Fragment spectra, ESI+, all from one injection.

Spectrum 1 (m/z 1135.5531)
TOP (over 70%):
481.331 [C31H45O4+]
HIGH (30 to 70%):
133.050 [C5H9O4+]	145.050 [C6H9O4+]	163.061 [C6H11O5+]	207.175 [C14H23O+]	295.103 [C11H19O9+]	325.113 [C12H21O10+]	453.337 [C30H45O3+]	482.335	499.343 [C31H47O5+]
MID (10 to 30%):
189.164 [C14H21+]	247.170 [C16H23O2+]	259.082 [C11H15O7+]	435.326 [C30H43O2+]	437.341 [C30H45O2+]	454.341	455.352 [C30H47O3+]	500.344
Result: Tentatively COC(=O)C1(C)CCC2(C(=O)OC3OC(CO)C(O)C(O)C3O)CCC3(C)C(=CCC4C5(C)CCC(OC6OCC(O)C(OC7OC(CO)C(O)C(O)C7OC7OC(CO)C(O)C(O)C7O)C6O)C(C)(CO)C5CCC43C)C2C1 or a related isomer (C54H86O25, [M+H]+). Confidence 0.52. Observed at 284 s.

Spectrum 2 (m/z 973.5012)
TOP (over 70%):
481.332 [C31H45O4+]
HIGH (30 to 70%):
207.175 [C14H23O+]	435.327 [C30H43O2+]	453.337 [C30H45O3+]	482.335	499.343 [C31H47O5+]
MID (10 to 30%):
133.050 [C5H9O4+]	145.050 [C6H9O4+]	149.133 [C11H17+]	189.164 [C14H21+]	215.180 [C16H23+]	247.169 [C16H23O2+]	454.340	500.346
LOW (up to 10%):
163.060 [C6H11O5+]	436.331	437.341 [C30H45O2+]	441.301 [C28H41O4+]
Result: Tentatively COC(=O)C1(C)CCC2(C(=O)OC3OC(CO)C(O)C(O)C3O)CCC3(C)C(=CCC4C5(C)CCC(OC6OCC(O)C(OC7OC(CO)C(O)C(O)C7O)C6O)C(C)(CO)C5CCC43C)C2C1 or a related isomer (C48H76O20, [M+H]+). Confidence 0.52. Observed at 284 s.
Structure candidates for C48H76O20 [M+H]+, most likely first: Esculentoside L, COC(=O)C1(C)CCC2(C(=O)OC3OC(CO)C(O)C(O)C3O)CCC3(C)C(=CCC4C5(C)CCC(OC6OCC(OC7OC(CO)C(O)C(O)C7O)C(O)C6O)C(C)(CO)C5CCC43C)C2C1: 15% | COC(=O)C1(C)CCC2(C(=O)OC3OC(CO)C(O)C(O)C3O)CCC3(C)C(=CCC4C5(C)CCC(OC6OCC(O)C(OC7OC(CO)C(O)C(O)C7O)C6O)C(C)(CO)C5CCC43C)C2C1: 3% | COC(=O)C1(C)CCC2(C(=O)OC3OC(CO)C(O)C(O)C3O)CCC3(C)C(=CCC4C5(C)CCC(OC6OCC(O)C(O)C6OC6OC(CO)C(O)C(O)C6O)C(C)(CO)C5CCC43C)C2C1: 3% | something else: 79%

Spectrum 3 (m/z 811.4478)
TOP (over 70%):
481.332 [C31H45O4+]
HIGH (30 to 70%):
189.164 [C14H21+]	207.175 [C14H23O+]	247.170 [C16H23O2+]	435.327 [C30H43O2+]	453.337 [C30H45O3+]	482.334	499.343 [C31H47O5+]
MID (10 to 30%):
149.133 [C11H17+]	187.148 [C14H19+]	201.163	203.180 [C15H23+]	215.181 [C16H23+]	233.154 [C15H21O2+]	375.307 [C28H39+]	393.317 [C28H41O+]	421.311 [C29H41O2+]	436.328
Result: Tentatively Esculentoside C, COC(=O)C1(C)CCC2(C(=O)O)CCC3(C)C(=CCC4C5(C)CCC(OC6OCC(OC7OC(CO)C(O)C(O)C7O)C(O)C6O)C(C)(CO)C5CCC43C)C2C1 or a related isomer (C42H66O15, [M+H]+). Likely class: Prenol lipids. Confidence 0.52. Observed at 287 s.
Structure candidates for C42H66O15 [M+H]+, most likely first: Esculentoside C, COC(=O)C1(C)CCC2(C(=O)O)CCC3(C)C(=CCC4C5(C)CCC(OC6OCC(OC7OC(CO)C(O)C(O)C7O)C(O)C6O)C(C)(CO)C5CCC43C)C2C1: 17% | COC(=O)C1(C)CCC2(C(=O)OC3OC(CO)C(O)C(O)C3O)CCC3(C)C(=CCC4C5(C)CCC(OC6OCC(O)C(O)C6O)C(C)(CO)C5CCC43C)C2C1: 17% | COC(=O)C1(C)CCC2(C(=O)O)CCC3(C)C(=CCC4C5(C)CCC(OC6OCC(O)C(O)C6OC6OC(CO)C(O)C(O)C6O)C(C)(CO)C5CCC43C)C2C1: 7% | something else: 59%

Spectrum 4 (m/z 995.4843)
TOP (over 70%):
995.482 [precursor]
LOW (up to 10%):
205.160 [C14H21O+]	207.177	208.182	331.065	425.703	435.328	451.322	453.340 [C30H45O3+]	469.330 [C28H46NaO4+]	481.334 [C31H45O4+]	497.320	699.368 [C28H59O19+]	701.377	833.429 [C42H66NaO15+ (C6H10O5 lost)]	834.436 [C42H67NaO15+•]	845.403	879.367 [C41H60NaO19+ (C7H16O lost)]
Result: C48H76NaO20+; most likely C48H76O20 as [M+Na]+. No structure assigned. Confidence 0.74. Observed at 287 s.
Structure candidates for C48H76O20 [M+Na]+, most likely first: Esculentoside L, COC(=O)C1(C)CCC2(C(=O)OC3OC(CO)C(O)C(O)C3O)CCC3(C)C(=CCC4C5(C)CCC(OC6OCC(OC7OC(CO)C(O)C(O)C7O)C(O)C6O)C(C)(CO)C5CCC43C)C2C1: 29% | COC(=O)C1(C)CCC2(C(=O)OC3OC(CO)C(O)C(O)C3O)CCC3(C)C(=CCC4C5(C)CCC(OC6OCC(O)C(OC7OC(CO)C(O)C(O)C7O)C6O)C(C)(CO)C5CCC43C)C2C1: 8% | CC1(C)CCC2(C(=O)OC3OC(CO)C(O)C(O)C3O)CCC3(C)C(=CCC4C5(C)CCC(OC6OC(CO)C(O)C(OC7OC(C(=O)O)C(O)C(O)C7O)C6O)C(C)(CO)C5CCC43C)C2C1: 4% | CC1OC(OC2CCC3(C)C(CCC4(C)C3CC=C3C5CC(C)(C(=O)O)CCC5(C(=O)OC5OC(CO)C(O)C(O)C5O)CCC34C)C2(C)CO)C(O)C(OC2OC(CO)C(O)C(O)C2O)C1O: 4% | something else: 55%

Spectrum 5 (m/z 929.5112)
TOP (over 70%):
437.343 [C30H45O2+]
HIGH (30 to 70%):
409.348 [C29H45O+]	438.346	455.353 [C30H47O3+]
MID (10 to 30%):
133.050 [C5H9O4+]	145.050 [C6H9O4+]	149.133 [C11H17+]	189.165 [C14H21+]	203.180 [C15H23+]	207.175 [C14H23O+]	391.336 [C29H43+]	410.351	456.356
LOW (up to 10%):
163.061 [C6H11O5+]	201.164 [C15H21+]	215.179 [C16H23+]	247.170 [C16H23O2+]	397.312 [C27H41O2+]
Result: C47H77O18+; most likely C47H76O18 as [M+H]+. No structure assigned. Confidence 0.96. Observed at 310 s.
Structure candidates for C47H76O18 [M+H]+, most likely first: Medicoside F, CC1(C)CCC2(C(=O)OC3OC(CO)C(O)C(O)C3O)CCC3(C)C(=CCC4C5(C)CCC(OC6OCC(O)C(O)C6OC6OC(CO)C(O)C(O)C6O)C(C)(CO)C5CCC43C)C2C1: 4% | CC1(C)CCC2(C(=O)O)CCC3(C)C(=CCC4C5(C)CCC(OC6OCC(O)C(O)C6OC6OC(CO)C(O)C(OC7OC(CO)C(O)C(O)C7O)C6O)C(C)(CO)C5CCC43C)C2C1: 4% | CC1(C)CCC2(C(=O)O)CCC3(C)C(=CCC4C5(C)CCC(OC6OCC(OC7OC(CO)C(OC8OC(CO)C(O)C(O)C8O)C(O)C7O)C(O)C6O)C(C)(CO)C5CCC43C)C2C1: 4% | something else: 88%

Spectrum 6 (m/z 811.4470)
TOP (over 70%):
481.332 [C31H45O4+]
HIGH (30 to 70%):
435.327 [C30H43O2+]	453.336 [C30H45O3+]	482.334	499.340 [C31H47O5+]
MID (10 to 30%):
149.133 [C11H17+]	189.164 [C14H21+]	203.180 [C15H23+]	207.175 [C14H23O+]	215.181 [C16H23+]	233.154 [C15H21O2+]	245.155 [C16H21O2+]	247.170 [C16H23O2+]	393.317 [C28H41O+]	421.312 [C29H41O2+]	436.327	441.300 [C28H41O4+]	454.342
Result: Tentatively Esculentoside C, COC(=O)C1(C)CCC2(C(=O)O)CCC3(C)C(=CCC4C5(C)CCC(OC6OCC(OC7OC(CO)C(O)C(O)C7O)C(O)C6O)C(C)(CO)C5CCC43C)C2C1 or a related isomer (C42H66O15, [M+H]+). Confidence 0.52. Observed at 320 s.
Structure candidates for C42H66O15 [M+H]+, most likely first: Esculentoside C, COC(=O)C1(C)CCC2(C(=O)O)CCC3(C)C(=CCC4C5(C)CCC(OC6OCC(OC7OC(CO)C(O)C(O)C7O)C(O)C6O)C(C)(CO)C5CCC43C)C2C1: 13% | COC(=O)C1(C)CCC2(C(=O)OC3OC(CO)C(O)C(O)C3O)CCC3(C)C(=CCC4C5(C)CCC(OC6OCC(O)C(O)C6O)C(C)(CO)C5CCC43C)C2C1: 13% | COC(=O)C1(C)CCC2(C(=O)O)CCC3(C)C(=CCC4C5(C)CCC(OC6OCC(O)C(O)C6OC6OC(CO)C(O)C(O)C6O)C(C)(CO)C5CCC43C)C2C1: 7% | something else: 67%

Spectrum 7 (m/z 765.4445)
TOP (over 70%):
191.180 [C14H23+]	439.358 [C30H47O2+]
HIGH (30 to 70%):
203.179 [C15H23+]
MID (10 to 30%):
189.166	192.184	204.185	205.196 [C15H25+]	249.189	393.349	440.360
LOW (up to 10%):
135.116	141.018 [C6H5O4+]	217.198	221.192	235.170 [C15H23O2+]	247.169 [C16H23O2+]	250.189	441.368
Result: Tentatively CC1(C)CCC2(C(=O)O)CCC3(C)C(=CCC4C5(C)CCC(OC6OC(C(=O)O)C(O)C(O)C6OC6OCC(O)C(O)C6O)C(C)(C)C5CCC43C)C2C1 or a related isomer (C41H64O13, [M+H]+). Confidence 0.52. Observed at 324 s.
Structure candidates for C41H64O13 [M+H]+, most likely first: Momordin Ic, CC1(C)CCC2(C(=O)O)CCC3(C)C(=CCC4C5(C)CCC(OC6OC(C(=O)O)C(O)C(OC7OCC(O)C(O)C7O)C6O)C(C)(C)C5CCC43C)C2C1: 26% | Narcissiflorine, CC1(C)CCC2(C(=O)O)CCC3(C)C(=CCC4C5(C)CCC(OC6OC(C(=O)O)C(OC7OC(CO)C(O)C7O)C(O)C6O)C(C)(C)C5CCC43C)C2C1: 22% | CC1(C)CCC2(C(=O)O)CCC3(C)C(=CCC4C5(C)CCC(OC6OC(C(=O)O)C(O)C(O)C6OC6OCC(O)C(O)C6O)C(C)(C)C5CCC43C)C2C1: 5% | something else: 47%

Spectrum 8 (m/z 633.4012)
TOP (over 70%):
191.180 [C14H23+]	203.180 [C15H23+]
HIGH (30 to 70%):
189.165 [C14H21+]	249.184	439.357 [C30H47O2+ (C6H10O7 lost)]
MID (10 to 30%):
135.116	192.181	204.182	205.194	440.353
LOW (up to 10%):
121.100	149.135	159.116	163.148 [C12H19+]	201.167	221.192 [C15H25O+]	247.169 [C16H23O2+]	250.192
Result: Likely Calenduloside E, CC1(C)CCC2(C(=O)O)CCC3(C)C(=CCC4C5(C)CCC(OC6OC(C(=O)O)C(O)C(O)C6O)C(C)(C)C5CCC43C)C2C1 or a close isomer (C36H56O9, [M+H]+). Confidence 0.78. Observed at 327 s.
Structure candidates for C36H56O9 [M+H]+, most likely first: Calenduloside E, CC1(C)CCC2(C(=O)O)CCC3(C)C(=CCC4C5(C)CCC(OC6OC(C(=O)O)C(O)C(O)C6O)C(C)(C)C5CCC43C)C2C1: 78% | CC1CCC2(C(=O)O)CCC3(C)C(=CCC4C5(C)CCC(OC(=O)C(O)C(O)C(O)C(O)C=O)C(C)(C)C5CCC43C)C2C1C: 4% | something else: 18%

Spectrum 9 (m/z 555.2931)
TOP (over 70%):
155.010 [C3H8O5P+]
HIGH (30 to 70%):
313.275 [C19H37O3+]
MID (10 to 30%):
98.985 [H4O4P+]	314.277
LOW (up to 10%):
95.086	109.103	123.117	156.016	239.237 [C16H31O+]	240.239	317.060	393.241 [C19H38O6P+ (C6H10O5 lost)]	401.291 [C22H41O6+ (C3H7O5P lost)]	553.253
Result: Likely the lipid LPI 16:0 (C25H49O12P, [M+H-H2O]+). Confidence 0.74. Observed at 403 s.

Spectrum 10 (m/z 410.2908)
TOP (over 70%):
130.050 [C5H8NO3+]	148.060 [C5H10NO4+]
MID (10 to 30%):
84.045 [C4H6NO+]	102.055 [C4H8NO2+]
LOW (up to 10%):
93.069	95.087 [C7H11+]	109.103	121.103	123.118 [C9H15+]	131.055	133.103 [C10H13+]	135.112	137.129	147.119	149.061	175.155	263.236
Result: C23H40NO5+; most likely C23H39NO5 as [M+H]+. No structure assigned. Confidence 0.97. Observed at 445 s.

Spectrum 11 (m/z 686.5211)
TOP (over 70%):
262.253 [C18H32N+]
MID (10 to 30%):
250.253 [C17H32N+]	263.256	280.263 [C18H34NO+]	488.446 [C32H58NO2+ (C6H14O7 lost)]	506.458 [C32H60NO3+ (C6H12O6 lost)]
LOW (up to 10%):
107.088	244.223	245.233	268.230	281.267	353.284 [C25H37O+]	476.445	477.448	489.452	490.457	507.461	668.521
Result: Tentatively the lipid HexCer 32:2;O3 (C38H71NO9, [M+H]+). Confidence 0.62. Observed at 564 s.

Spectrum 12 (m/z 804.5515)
TOP (over 70%):
146.983 [C2H5NaO4P+]	621.485	804.551 [precursor]
HIGH (30 to 70%):
184.073	599.501 [C37H68NaO4+]	622.488	745.479 [C41H71NaO8P+ (C3H9N lost)]	746.482
MID (10 to 30%):
600.501
LOW (up to 10%):
86.098	147.984	164.995	263.235 [C16H32NaO+]	465.243 [C25H38O6P+]	502.329	601.504	623.498	747.486
Result: Tentatively the lipid PC 36:4 (C44H80NO8P, [M+Na]+). Confidence 0.61. Observed at 586 s.

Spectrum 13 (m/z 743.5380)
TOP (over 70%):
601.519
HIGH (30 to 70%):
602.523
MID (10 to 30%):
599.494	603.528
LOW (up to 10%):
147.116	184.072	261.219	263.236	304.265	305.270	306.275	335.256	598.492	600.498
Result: Tentatively the lipid PE 36:3 (C41H76NO8P, [M+H]+). What was isolated is the M+1 isotope of that ion. Confidence 0.53. Observed at 612 s.

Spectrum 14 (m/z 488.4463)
TOP (over 70%):
121.065 [C8H9O+]
HIGH (30 to 70%):
488.446 [precursor]
MID (10 to 30%):
138.092 [C8H12NO+]
LOW (up to 10%):
122.070	139.095
Result: Tentatively N-Tetracosanoyltyramine, CCCCCCCCCCCCCCCCCCCCCCCC(=O)NCCc1ccc(O)cc1 or a related isomer (C32H57NO2, [M+H]+). Confidence 0.68. Observed at 641 s.
Structure candidates for C32H57NO2 [M+H]+, most likely first: N-Tetracosanoyltyramine, CCCCCCCCCCCCCCCCCCCCCCCC(=O)NCCc1ccc(O)cc1: 68% | something else: 32%

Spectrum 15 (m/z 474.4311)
TOP (over 70%):
456.421 [C31H54NO+ (H2O lost)]
HIGH (30 to 70%):
106.065 [C7H8N+]	457.424
LOW (up to 10%):
107.069	134.060	336.803
Result: C31H56NO2+; most likely C31H55NO2 as [M+H]+. No structure assigned. Confidence 0.89. Observed at 665 s.

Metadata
Source given for the study: food metagenome
Mass spectrometer: maXis
Study design: Food and beverage samples from Italy, including plants, insects, dairy and processed foods, were profiled by untargeted LC-MS/MS after ethanol-water extraction. The design is a survey of many food types, with no treatment groups.
Method: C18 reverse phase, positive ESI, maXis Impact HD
Extract: ethanol-water (19:1)
Food source: plant
Material: quinoa seeds
Dataset: GFOP - Food - Italy - Italy plate2
